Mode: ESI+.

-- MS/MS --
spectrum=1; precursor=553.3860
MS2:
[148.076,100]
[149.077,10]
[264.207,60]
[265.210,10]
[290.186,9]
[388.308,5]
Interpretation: No confident formula. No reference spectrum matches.

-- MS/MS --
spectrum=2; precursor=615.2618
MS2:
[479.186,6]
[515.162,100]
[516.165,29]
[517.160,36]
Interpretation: Ion formula probably C29H40ClN8O3S+. (p = 0.63).
Peak formulas, by exact mass: 515.162: C24H28ClN6O3S+
Candidates for C29H39ClN8O3S [M+H]+, with the chance of each: COc1cc(N2CCC(N3CCN(C)CC3)CC2)ccc1Nc1ncc(Cl)c(Nc2ccccc2N(C)S(C)(=O)=O)n1 0.14 | other 0.86

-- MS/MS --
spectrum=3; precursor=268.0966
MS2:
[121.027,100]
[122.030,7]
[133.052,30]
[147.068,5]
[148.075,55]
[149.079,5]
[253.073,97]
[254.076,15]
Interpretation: Likely COc1cccc(-c2cc(=O)c3ccccc3o2)c1N (C16H13NO3, [M+H]+). Class: Flavonoids. (p = 0.72).
Peak formulas, by exact mass: 133.052: C8H7NO+• | 148.075: C9H10NO+ | 253.073: C15H11NO3+•
Candidates for C16H13NO3 [M+H]+, with the chance of each: COc1cccc(-c2cc(=O)c3ccccc3o2)c1N 0.72 | 2-(2-amino-5-methoxyphenyl)chromen-4-one, COc1ccc(N)c(-c2cc(=O)c3ccccc3o2)c1 0.07 | other 0.21

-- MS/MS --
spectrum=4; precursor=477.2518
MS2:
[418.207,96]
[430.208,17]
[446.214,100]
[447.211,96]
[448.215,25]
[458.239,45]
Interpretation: Ion formula probably C26H31N6O3+. What was isolated is the M+2 isotope of that ion.

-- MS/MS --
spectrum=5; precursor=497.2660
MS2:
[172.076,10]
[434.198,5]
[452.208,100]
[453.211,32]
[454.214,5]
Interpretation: Ion formula probably C29H33N6O2+. (p = 0.68).
Peak formulas, by exact mass: 172.076: C11H10NO+ | 434.198: C27H24N5O+ | 452.208: C27H26N5O2+

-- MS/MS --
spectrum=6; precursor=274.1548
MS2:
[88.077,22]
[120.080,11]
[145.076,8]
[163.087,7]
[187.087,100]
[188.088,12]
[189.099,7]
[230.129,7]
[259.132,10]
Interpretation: C15H20N3O2+; most likely C15H19N3O2 as [M+H]+. No structure assigned. (p = 0.81).
Peak formulas, by exact mass: 120.080: C8H10N+ | 145.076: C9H9N2+ | 163.087: C9H11N2O+ | 187.087: C11H11N2O+ | 230.129: C13H16N3O+ | 259.132: C14H17N3O2+•

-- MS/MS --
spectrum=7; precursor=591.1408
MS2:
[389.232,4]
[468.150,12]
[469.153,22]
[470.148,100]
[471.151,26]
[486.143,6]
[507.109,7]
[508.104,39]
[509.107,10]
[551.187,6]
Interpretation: Formula candidates: C28H28N2NaO9S+ (82% of fragment height). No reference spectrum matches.

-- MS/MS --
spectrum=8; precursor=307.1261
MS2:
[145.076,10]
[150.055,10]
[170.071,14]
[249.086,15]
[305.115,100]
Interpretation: Small ions: 170.071 C10H8N3+, 145.076 C9H9N2+. No confident formula. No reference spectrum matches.

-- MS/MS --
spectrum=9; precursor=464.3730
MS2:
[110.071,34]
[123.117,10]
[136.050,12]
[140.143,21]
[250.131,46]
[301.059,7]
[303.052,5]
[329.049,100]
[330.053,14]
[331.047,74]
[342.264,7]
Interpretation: Small ions: 140.143 C9H18N+, 123.117 C9H15+, 110.071 C5H8N3+. No confident formula. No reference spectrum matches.

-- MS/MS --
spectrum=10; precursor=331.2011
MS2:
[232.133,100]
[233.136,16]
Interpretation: C19H27N2O3+; most likely C19H26N2O3 as [M+H]+. No structure assigned. (p = 0.78).
Peak formulas, by exact mass: 232.133: C14H18NO2+

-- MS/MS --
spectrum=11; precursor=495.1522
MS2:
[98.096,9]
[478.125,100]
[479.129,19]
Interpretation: Precursor loses NH3 to 478.125. Small ions: 98.096 C6H12N+. Formula candidates: C27H24N2NaO6+ (58% of fragment height). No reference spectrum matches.

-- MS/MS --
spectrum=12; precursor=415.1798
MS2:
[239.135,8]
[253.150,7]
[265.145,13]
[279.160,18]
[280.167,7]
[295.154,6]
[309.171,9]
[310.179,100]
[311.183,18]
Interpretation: Ion formula probably C21H27N4O3S+. (p = 0.58).
Peak formulas, by exact mass: 279.160: C17H19N4+ | 295.154: C17H19N4O+ | 309.171: C18H21N4O+ | 310.179: C20H24NO2+

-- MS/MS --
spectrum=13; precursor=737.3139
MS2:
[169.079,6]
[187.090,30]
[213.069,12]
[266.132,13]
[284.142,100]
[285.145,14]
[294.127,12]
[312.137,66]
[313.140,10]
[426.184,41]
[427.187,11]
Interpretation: Tentatively Hydroxy Ritonavir, CC(C)C(NC(=O)N(C)Cc1csc(C(C)(C)O)n1)C(=O)NC(Cc1ccccc1)CC(O)C(Cc1ccccc1)NC(=O)OCc1cncs1 (C37H48N6O6S2, [M+H]+). Class: Carboxylic acids and derivatives. (p = 0.67).
Peak formulas, by exact mass: 169.079: C8H13N2S+ | 187.090: C8H15N2OS+ | 266.132: C13H20N3OS+
Candidates for C37H48N6O6S2 [M+H]+, with the chance of each: Hydroxy Ritonavir, CC(C)C(NC(=O)N(C)Cc1csc(C(C)(C)O)n1)C(=O)NC(Cc1ccccc1)CC(O)C(Cc1ccccc1)NC(=O)OCc1cncs1 0.67 | other 0.33

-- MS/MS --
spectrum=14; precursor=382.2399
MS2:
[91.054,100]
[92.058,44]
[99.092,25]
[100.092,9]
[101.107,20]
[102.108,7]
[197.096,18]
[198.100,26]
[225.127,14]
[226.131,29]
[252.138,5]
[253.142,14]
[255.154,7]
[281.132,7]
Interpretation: Small ions: 101.107 C5H13N2+, 99.092 C5H11N2+, 91.054 C7H7+. No confident formula. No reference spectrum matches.

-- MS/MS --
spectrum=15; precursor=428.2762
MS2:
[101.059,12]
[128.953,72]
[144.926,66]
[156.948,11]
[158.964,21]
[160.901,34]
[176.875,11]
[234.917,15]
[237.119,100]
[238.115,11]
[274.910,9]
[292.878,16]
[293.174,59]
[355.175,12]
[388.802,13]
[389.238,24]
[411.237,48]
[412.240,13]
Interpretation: Small ions: 101.059 C5H9O2+. No confident formula. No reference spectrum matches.
